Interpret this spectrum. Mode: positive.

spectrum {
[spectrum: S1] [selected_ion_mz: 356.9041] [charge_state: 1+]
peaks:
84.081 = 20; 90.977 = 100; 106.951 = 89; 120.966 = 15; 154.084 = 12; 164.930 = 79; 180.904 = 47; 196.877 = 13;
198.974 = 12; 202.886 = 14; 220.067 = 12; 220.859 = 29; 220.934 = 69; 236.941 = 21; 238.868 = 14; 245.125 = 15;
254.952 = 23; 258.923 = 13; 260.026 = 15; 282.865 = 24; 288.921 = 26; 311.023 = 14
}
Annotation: Reads as inorganic or metal-containing ion. tR 0.2 min.

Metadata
Source: Mus musculus
Instrument: Q Exactive
Study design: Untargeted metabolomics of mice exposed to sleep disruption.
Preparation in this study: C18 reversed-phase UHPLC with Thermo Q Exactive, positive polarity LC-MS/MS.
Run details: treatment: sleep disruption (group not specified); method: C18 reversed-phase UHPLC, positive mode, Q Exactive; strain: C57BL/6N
Dataset: ONR MouseStudy
Keywords: Sleep disruption
Repository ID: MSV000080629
